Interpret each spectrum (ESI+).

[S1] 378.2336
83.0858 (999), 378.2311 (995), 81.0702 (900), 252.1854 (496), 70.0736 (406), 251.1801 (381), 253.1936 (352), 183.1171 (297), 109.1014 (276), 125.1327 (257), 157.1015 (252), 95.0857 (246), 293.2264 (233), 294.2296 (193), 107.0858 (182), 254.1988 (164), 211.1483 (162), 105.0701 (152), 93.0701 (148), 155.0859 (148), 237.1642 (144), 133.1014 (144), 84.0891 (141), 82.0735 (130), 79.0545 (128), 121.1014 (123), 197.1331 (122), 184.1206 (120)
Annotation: Fragments with one fitting formula: 157.1015 C12H13+, 155.0859 C12H11+, 125.1327 C9H17+, 109.1014 C8H13+, 107.0858 C8H11+, 105.0701 C8H9+, 95.0857 C7H11+, 93.0701 C7H9+, 83.0858 C6H11+, 81.0702 C6H9+, 79.0545 C6H7+. Formula: undetermined. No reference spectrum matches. Retention time: 782 s.

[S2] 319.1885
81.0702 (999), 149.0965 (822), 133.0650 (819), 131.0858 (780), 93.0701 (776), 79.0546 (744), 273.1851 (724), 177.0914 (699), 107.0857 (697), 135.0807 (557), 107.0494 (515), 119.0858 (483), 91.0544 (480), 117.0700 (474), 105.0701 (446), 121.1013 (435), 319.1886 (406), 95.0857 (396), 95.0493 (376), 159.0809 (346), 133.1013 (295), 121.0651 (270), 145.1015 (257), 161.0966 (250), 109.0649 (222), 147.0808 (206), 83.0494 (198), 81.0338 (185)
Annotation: Fragments with one fitting formula: 149.0965 C10H13O+, 135.0807 C9H11O+, 121.0651 C8H9O+, 119.0858 C9H11+, 117.0700 C9H9+, 109.0649 C7H9O+, 107.0857 C8H11+, 107.0494 C7H7O+, 105.0701 C8H9+, 95.0857 C7H11+, 95.0493 C6H7O+, 93.0701 C7H9+, 91.0544 C7H7+, 83.0494 C5H7O+, 81.0702 C6H9+, 81.0338 C5H5O+, 79.0546 C6H7+. Often a marker: 91.0544 (benzyl or tropylium); isomers are possible. Tentative formulas, best first: C17H28NaO4+ (94% of fragment height). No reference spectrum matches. Retention time: 786 s.

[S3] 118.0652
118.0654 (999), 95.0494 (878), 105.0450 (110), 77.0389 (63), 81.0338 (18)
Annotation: Ion formula probably C8H8N+. Retention time: 792 s.

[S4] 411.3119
81.0702 (999, C6H9+), 99.0807 (736, C6H11O+), 85.0651 (472, C5H9O+), 193.1229 (418, C12H17O2+), 93.0701 (354, C7H9+), 121.1014 (340), 107.0858 (312, C8H11+), 79.0546 (269, C6H7+), 221.1544 (249, C14H21O2+), 95.0857 (241, C7H11+), 149.0964 (220, C10H13O+), 365.2698 (216, C22H37O4+), 319.2273 (213), 119.0857 (175, C9H11+), 125.0964 (174, C8H13O+), 273.1853 (158), 109.1014 (158, C8H13+), 83.0858 (153, C6H11+), 97.0650 (152, C6H9O+), 135.1171 (152, C10H15+), 105.0701 (145, C8H9+), 165.0914 (138, C10H13O2+), 109.0650 (137, C7H9O+), 123.0806 (134, C8H11O+), 133.1015 (131), 145.1015 (130, C11H13+), 213.1483 (128, C12H21O3+), 131.0858 (127, C10H11+)
Annotation: Ion formula probably C24H43O5+. This ion alone may not settle the call. Estimated probability 0.82. Retention time: 816 s.

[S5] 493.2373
348.2001 (999, C20H30NO2S+), 192.0845 (421, C11H14NS+), 475.2270 (295, C25H35N2O5S+), 315.2195 (272, C20H29NO2+•), 286.1804 (267, C18H24NO2+), 158.0968 (198, C11H12N+), 81.0702 (189, C6H9+), 130.0654 (174, C9H8N+), 447.1964 (143, C23H31N2O5S+), 317.2318 (139, C17H33O5+), 493.2361 (123, C25H37N2O6S+ (precursor)), 160.1123 (111, C11H14N+), 186.1281 (109, C13H16N+), 372.2000 (106, C22H30NO2S+), 95.0857 (100, C7H11+), 240.1384 (94, C16H18NO+), 202.0686 (88, C12H12NS+), 316.2276 (87, C20H30NO2+), 159.1037 (86), 401.1905 (83, C22H29N2O3S+), 166.0325 (82, C8H8NOS+), 269.0589 (82, C11H13N2O4S+), 270.1854 (79, C18H24NO+), 79.0546 (78, C6H7+), 302.1576 (77, C18H24NOS+), 344.1686 (71, C20H26NO2S+), 105.0703 (69, C8H9+), 271.1897 (69, C15H27O4+)
Annotation: Ion formula probably C25H37N2O6S+. Estimated probability 0.72. Retention time: 821 s.

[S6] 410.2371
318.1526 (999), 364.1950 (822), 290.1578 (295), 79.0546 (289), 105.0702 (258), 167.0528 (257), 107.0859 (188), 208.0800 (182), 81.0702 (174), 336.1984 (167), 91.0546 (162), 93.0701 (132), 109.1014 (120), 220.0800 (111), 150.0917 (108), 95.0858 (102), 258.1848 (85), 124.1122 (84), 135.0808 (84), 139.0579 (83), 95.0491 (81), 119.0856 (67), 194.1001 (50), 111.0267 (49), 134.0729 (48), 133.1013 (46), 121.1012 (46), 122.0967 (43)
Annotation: Mass differences fit C2H6O to 364.1950. Fragments with one fitting formula: 150.0917 C9H12NO+, 135.0808 C9H11O+, 124.1122 C8H14N+, 119.0856 C9H11+, 109.1014 C8H13+, 107.0859 C8H11+, 105.0702 C8H9+, 95.0858 C7H11+, 95.0491 C6H7O+, 93.0701 C7H9+, 91.0546 C7H7+, 81.0702 C6H9+, 79.0546 C6H7+. Often a marker: 91.0546 (benzyl or tropylium); isomers are possible. Tentative formulas, best first: C22H36NO4S+ (89% of fragment height). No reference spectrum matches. Retention time: 834 s.

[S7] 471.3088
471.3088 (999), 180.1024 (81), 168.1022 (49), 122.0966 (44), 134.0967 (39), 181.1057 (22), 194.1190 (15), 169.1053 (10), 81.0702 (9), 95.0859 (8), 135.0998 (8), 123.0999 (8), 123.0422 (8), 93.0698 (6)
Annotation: Fragments with one fitting formula: 134.0967 C9H12N+, 122.0966 C8H12N+, 95.0859 C7H11+, 93.0698 C7H9+, 81.0702 C6H9+. Formula: undetermined. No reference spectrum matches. Retention time: 847 s.

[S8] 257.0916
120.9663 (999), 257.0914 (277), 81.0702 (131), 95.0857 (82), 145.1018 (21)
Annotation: Ion formula probably C10H19NaO4P+. Some main peaks are unassigned, so the spectrum may be mixed. Retention time: 932 s.

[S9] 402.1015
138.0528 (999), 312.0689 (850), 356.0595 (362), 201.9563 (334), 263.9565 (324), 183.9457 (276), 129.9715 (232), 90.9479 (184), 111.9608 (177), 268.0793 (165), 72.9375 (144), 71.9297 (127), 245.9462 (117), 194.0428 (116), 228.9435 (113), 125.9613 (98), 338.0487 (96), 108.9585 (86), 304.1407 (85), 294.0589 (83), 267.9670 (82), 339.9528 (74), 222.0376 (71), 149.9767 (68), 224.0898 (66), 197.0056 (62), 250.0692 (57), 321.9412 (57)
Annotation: Mass differences fit C2H6O to 356.0595. Tentative formulas, best first: C20H20NO6S+ (59% of fragment height). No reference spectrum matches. Retention time: 934 s.

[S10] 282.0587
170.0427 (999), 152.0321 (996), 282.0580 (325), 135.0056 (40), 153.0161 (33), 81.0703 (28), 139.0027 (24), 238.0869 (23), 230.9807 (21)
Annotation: Tentative formulas, best first: C10H13NNaO7+ (80% of fragment height); C7H17KNO8+ (70% of fragment height). The first would be C10H13NO7 as [M+Na]+. If C10H13NNaO7+: assigned ions: 170.0427 C5H9NNaO4+, 152.0321 C5H7NNaO3+, 135.0056 C5H4NaO3+. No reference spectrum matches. Retention time: 934 s.

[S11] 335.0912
243.0438 (999, C9H11N2O4S+), 186.0223 (619, C7H8NO3S+), 140.0167 (422, C6H6NOS+), 112.0216 (277, C5H6NS+), 214.0173 (272, C8H8NO4S+), 198.9440 (256), 116.0166 (215, C4H6NOS+), 289.0850 (186, C11H17N2O5S+), 81.0703 (151, C6H9+), 95.0858 (144, C7H11+), 271.0383 (136, C10H11N2O5S+), 158.0272 (120, C6H8NO2S+), 289.0487 (117, C10H13N2O6S+), 189.0373 (115, C11H9OS+), 197.0381 (112, C8H9N2O2S+), 93.0702 (111, C7H9+), 215.0488 (109, C8H11N2O3S+), 79.0545 (86, C6H7+), 107.0858 (78, C8H11+), 109.1014 (67, C8H13+), 317.0803 (64, C12H17N2O6S+), 91.0543 (62, C7H7+), 289.1803 (54), 119.0856 (52, C9H11+), 105.0700 (31), 169.0433 (30), 147.0442 (29), 156.0115 (28)
Annotation: Ion formula probably C12H19N2O7S+. Estimated probability 0.81. Retention time: 936 s.

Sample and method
Study organism: Solanum lycopersicum
MS platform: Q Exactive
Material: soil
Extract: methanol-water (1:1)
Method: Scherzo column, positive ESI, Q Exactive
Project: Tomato Endophyte Positive Mode
